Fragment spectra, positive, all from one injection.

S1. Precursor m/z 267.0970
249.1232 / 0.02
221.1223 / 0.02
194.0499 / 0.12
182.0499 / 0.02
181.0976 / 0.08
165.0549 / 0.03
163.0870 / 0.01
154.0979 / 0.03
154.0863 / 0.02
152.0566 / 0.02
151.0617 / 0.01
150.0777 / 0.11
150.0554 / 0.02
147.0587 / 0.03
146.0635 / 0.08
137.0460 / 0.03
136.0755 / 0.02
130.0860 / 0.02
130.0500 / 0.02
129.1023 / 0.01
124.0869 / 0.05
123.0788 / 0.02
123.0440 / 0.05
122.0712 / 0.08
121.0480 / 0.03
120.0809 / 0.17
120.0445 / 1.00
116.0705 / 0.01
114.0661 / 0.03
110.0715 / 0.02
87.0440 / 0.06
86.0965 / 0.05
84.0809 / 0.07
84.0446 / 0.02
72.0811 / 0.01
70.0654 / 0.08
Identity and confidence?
Assigned ions: 181.0976 C9H13N2O2+, 120.0809 C8H10N+, 120.0445 C7H6NO+. [M+H]+ of C12H14N2O5, probably Aminobenzoyl-glutamate, Nc1ccc(C(=O)NC(CCC(=O)O)C(=O)O)cc1. Likely class: Carboxylic acids and derivatives. (p = 0.75). It comes off at 0.5 min.
Structure candidates for C12H14N2O5 [M+H]+, most likely first: Aminobenzoyl-glutamate, Nc1ccc(C(=O)NC(CCC(=O)O)C(=O)O)cc1, p=0.75; other, p=0.25

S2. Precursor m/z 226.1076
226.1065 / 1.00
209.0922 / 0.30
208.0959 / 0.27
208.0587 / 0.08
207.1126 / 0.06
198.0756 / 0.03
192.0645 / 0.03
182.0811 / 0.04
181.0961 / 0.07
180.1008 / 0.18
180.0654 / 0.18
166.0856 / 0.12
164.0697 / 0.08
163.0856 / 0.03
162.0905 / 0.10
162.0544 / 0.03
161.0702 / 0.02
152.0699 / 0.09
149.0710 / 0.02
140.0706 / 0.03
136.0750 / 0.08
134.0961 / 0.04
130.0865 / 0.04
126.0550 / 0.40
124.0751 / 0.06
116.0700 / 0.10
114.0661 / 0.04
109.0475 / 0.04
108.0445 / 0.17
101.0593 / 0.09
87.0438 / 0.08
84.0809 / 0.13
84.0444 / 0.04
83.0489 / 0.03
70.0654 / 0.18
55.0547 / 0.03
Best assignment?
Ion formula C11H16NO4+; adduct and structure open. A better scan would help confirm this. (p = 0.93). It comes off at 0.5 min.

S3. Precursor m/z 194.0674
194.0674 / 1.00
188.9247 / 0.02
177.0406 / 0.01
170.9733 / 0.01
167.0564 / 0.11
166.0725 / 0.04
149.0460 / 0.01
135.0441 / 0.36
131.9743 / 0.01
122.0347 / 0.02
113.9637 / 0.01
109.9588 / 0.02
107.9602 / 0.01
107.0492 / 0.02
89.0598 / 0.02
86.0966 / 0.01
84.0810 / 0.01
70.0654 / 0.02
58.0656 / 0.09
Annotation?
Ion formula C7H8N5O2+; adduct and structure open. A better scan would help confirm this. It comes off at 0.6 min.

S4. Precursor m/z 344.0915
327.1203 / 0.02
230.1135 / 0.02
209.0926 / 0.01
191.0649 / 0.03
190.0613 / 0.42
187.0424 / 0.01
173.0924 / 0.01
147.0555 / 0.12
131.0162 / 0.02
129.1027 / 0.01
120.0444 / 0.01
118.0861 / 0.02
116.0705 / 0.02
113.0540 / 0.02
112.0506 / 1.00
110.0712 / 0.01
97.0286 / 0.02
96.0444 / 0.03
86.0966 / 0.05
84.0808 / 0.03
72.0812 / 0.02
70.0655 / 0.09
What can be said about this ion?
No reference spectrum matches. Candidate ion formulas, none certain: C13H18N3O6S+, score 0.68. The first would be C13H17N3O6S as [M+H]+. By mass alone: 112.0506 C4H6N3O+, 70.0655 C4H8N+. It comes off at 0.6 min.

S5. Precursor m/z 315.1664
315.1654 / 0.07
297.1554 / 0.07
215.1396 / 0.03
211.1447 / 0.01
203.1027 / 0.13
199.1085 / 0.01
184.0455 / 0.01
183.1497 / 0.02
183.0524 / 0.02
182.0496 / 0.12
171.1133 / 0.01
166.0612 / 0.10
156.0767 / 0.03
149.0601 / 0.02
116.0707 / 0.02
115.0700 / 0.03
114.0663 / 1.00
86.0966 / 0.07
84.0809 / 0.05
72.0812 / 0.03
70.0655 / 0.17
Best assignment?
Ion formula probably C13H23N4O5+. Another ion of the same compound would help confirm this. (p = 0.60). It comes off at 0.6 min.

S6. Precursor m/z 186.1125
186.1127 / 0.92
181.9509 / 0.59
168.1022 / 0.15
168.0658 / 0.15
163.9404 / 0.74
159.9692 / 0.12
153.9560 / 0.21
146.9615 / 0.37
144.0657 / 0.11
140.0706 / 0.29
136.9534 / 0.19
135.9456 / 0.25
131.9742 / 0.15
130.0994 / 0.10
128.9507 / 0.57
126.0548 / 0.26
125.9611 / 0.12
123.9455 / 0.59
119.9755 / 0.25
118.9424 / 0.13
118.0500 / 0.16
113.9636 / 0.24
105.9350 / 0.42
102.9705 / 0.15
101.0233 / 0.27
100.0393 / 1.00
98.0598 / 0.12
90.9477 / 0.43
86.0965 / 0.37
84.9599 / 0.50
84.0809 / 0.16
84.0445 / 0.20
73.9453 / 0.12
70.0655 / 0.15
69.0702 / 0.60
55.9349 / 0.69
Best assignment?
Ion formula probably C9H16NO3+. A better scan would help confirm this. Some main peaks are unassigned, so the spectrum may be mixed. It comes off at 0.6 min.

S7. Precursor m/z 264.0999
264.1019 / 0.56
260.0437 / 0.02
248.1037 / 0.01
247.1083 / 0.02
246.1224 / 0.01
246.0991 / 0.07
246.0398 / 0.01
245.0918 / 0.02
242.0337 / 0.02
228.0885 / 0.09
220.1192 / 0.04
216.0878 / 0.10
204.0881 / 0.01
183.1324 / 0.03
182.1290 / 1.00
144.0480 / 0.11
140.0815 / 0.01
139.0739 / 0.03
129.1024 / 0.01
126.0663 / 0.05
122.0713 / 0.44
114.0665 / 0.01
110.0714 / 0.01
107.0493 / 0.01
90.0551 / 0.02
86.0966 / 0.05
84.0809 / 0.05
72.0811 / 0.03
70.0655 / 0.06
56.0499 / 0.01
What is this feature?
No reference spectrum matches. No confident formula. By mass alone: 126.0663 C5H8N3O+, 122.0713 C6H8N3+, 86.0966 C5H12N+, 84.0809 C5H10N+, 70.0655 C4H8N+. It comes off at 0.6 min.

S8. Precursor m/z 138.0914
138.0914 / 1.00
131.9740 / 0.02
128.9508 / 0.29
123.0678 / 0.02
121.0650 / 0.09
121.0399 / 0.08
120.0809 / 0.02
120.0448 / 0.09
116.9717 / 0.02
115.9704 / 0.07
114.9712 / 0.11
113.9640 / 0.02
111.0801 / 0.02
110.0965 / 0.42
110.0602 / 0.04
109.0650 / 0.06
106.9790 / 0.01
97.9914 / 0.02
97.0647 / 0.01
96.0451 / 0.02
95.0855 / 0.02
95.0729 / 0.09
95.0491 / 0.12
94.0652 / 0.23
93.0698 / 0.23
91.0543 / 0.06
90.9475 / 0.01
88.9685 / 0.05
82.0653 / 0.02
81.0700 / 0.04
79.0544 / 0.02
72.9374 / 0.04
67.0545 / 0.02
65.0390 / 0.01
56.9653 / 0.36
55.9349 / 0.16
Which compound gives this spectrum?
Main product ions: 110.0965 C7H12N+, 93.0698 C7H9+. Ion formula probably C8H12NO+. (p = 0.78). It comes off at 0.6 min.

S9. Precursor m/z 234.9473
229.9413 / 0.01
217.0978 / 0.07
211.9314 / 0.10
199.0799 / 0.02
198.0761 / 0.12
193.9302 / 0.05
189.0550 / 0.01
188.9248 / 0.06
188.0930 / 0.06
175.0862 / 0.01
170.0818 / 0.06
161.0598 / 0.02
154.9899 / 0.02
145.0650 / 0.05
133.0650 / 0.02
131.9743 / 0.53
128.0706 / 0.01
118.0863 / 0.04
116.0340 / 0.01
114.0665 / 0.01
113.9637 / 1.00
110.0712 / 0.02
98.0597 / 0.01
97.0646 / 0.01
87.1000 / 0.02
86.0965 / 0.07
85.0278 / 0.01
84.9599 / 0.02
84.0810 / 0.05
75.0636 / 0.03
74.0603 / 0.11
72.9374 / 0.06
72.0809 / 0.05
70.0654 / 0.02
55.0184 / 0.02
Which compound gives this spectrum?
Likely inorganic or metal-containing ion. (p = 0.80). It comes off at 0.6 min.

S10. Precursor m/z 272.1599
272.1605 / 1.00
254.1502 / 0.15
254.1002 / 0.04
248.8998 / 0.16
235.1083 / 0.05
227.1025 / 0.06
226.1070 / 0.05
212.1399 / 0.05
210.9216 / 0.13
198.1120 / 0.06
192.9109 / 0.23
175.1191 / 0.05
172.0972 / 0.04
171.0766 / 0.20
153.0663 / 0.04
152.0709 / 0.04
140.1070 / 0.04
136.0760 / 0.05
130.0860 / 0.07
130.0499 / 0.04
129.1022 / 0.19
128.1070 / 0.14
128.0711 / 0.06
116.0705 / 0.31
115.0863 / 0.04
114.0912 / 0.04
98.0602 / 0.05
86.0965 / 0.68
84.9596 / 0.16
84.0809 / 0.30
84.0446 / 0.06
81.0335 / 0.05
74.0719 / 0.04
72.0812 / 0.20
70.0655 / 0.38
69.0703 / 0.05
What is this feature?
Ion C12H22N3O4+, likely [M+H]+ of C12H21N3O4; structure open. A better scan would help confirm this. (p = 0.75). It comes off at 0.7 min.

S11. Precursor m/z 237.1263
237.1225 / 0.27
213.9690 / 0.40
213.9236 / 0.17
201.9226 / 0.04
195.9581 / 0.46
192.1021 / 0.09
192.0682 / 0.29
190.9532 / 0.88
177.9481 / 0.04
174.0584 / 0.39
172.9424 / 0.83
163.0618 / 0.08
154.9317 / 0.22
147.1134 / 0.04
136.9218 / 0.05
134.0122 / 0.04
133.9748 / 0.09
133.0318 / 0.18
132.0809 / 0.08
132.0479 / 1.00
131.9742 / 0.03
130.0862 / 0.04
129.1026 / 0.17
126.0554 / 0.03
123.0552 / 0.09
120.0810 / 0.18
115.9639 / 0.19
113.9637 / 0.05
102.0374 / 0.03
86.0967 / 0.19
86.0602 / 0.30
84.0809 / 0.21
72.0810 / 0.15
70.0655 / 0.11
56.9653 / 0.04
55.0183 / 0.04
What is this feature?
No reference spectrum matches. No confident formula. Mass differences fit C2H7N to 192.0682. By mass alone: 129.1026 C6H13N2O+, 86.0967 C5H12N+, 86.0602 C4H8NO+, 84.0809 C5H10N+, 72.0810 C4H10N+. Often a marker: 86.0967 (leucine or isoleucine immonium), 84.0809 (lysine or pipecolate immonium); isomers are possible. It comes off at 0.7 min.

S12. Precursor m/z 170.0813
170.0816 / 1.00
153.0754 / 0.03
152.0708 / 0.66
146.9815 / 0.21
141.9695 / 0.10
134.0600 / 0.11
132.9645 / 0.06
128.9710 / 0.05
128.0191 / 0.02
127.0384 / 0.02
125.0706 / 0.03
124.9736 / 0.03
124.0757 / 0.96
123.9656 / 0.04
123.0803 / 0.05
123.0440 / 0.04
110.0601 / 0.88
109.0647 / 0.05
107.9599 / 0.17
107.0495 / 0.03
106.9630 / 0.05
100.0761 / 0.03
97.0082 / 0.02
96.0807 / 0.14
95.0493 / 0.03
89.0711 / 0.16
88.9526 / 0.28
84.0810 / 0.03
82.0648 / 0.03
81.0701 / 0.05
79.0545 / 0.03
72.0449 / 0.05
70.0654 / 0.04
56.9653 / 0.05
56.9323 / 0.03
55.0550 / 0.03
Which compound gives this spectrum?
Peaks explained: 152.0708 C8H10NO2+, 134.0600 C8H8NO+, 124.0757 C7H10NO+, 110.0601 C6H8NO+, 96.0807 C6H10N+, 81.0701 C6H9+. Ion C8H12NO3+, likely [M+H]+ of C8H11NO3; structure open. (p = 0.71). It comes off at 0.7 min.

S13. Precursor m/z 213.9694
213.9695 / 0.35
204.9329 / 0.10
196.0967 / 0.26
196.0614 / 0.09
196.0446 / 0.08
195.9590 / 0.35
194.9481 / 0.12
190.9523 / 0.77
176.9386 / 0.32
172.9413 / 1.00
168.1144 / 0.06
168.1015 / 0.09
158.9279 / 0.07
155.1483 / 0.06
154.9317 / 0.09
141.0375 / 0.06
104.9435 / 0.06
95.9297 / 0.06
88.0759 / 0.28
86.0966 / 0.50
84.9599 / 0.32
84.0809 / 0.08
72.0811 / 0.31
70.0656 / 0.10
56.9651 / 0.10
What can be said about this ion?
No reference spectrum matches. No confident formula. Mass differences fit H2O to 195.9590. It comes off at 0.8 min.

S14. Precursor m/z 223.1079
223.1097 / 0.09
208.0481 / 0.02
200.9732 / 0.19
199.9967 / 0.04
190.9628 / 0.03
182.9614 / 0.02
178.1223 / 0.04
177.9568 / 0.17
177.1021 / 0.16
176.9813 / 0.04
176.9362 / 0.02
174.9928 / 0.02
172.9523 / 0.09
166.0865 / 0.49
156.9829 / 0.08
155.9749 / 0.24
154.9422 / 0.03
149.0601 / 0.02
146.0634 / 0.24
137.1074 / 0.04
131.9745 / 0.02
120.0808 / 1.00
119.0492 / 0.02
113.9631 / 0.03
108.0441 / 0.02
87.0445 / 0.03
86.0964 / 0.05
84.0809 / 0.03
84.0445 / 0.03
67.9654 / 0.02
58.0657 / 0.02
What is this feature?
Fragment formulas: 177.1021 C10H13N2O+, 166.0865 C9H12NO2+, 137.1074 C8H13N2+, 120.0808 C8H10N+, 86.0964 C5H12N+. [M+H]+ of C11H14N2O3; probably Glycyl-phenylalanine, NCC(=O)NC(Cc1ccccc1)C(=O)O or a near isomer. Likely class: Carboxylic acids and derivatives. (p = 0.84). It comes off at 0.8 min.
Structure candidates for C11H14N2O3 [M+H]+, most likely first: Glycyl-phenylalanine, NCC(=O)NC(Cc1ccccc1)C(=O)O, p=0.84; other, p=0.16

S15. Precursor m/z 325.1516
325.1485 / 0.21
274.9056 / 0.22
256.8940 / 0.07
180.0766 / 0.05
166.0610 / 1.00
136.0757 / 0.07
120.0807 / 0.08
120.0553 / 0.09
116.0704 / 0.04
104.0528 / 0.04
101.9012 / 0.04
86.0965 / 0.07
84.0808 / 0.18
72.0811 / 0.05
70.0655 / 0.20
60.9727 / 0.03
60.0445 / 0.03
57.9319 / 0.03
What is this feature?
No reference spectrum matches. No confident formula. By mass alone: 136.0757 C8H10NO+, 120.0807 C8H10N+, 120.0553 C6H6N3+, 84.0808 C5H10N+, 70.0655 C4H8N+. Often a marker: 84.0808 (lysine or pipecolate immonium), 70.0655 (proline immonium); isomers are possible. It comes off at 0.8 min.

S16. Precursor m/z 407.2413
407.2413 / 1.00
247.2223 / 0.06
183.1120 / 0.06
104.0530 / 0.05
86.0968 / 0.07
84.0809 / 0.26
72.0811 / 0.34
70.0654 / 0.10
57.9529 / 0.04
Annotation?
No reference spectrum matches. No confident formula. By mass alone: 86.0968 C5H12N+, 84.0809 C5H10N+, 72.0811 C4H10N+, 70.0654 C4H8N+. Often a marker: 86.0968 (leucine or isoleucine immonium), 84.0809 (lysine or pipecolate immonium), 70.0654 (proline immonium); isomers are possible. It comes off at 0.9 min.
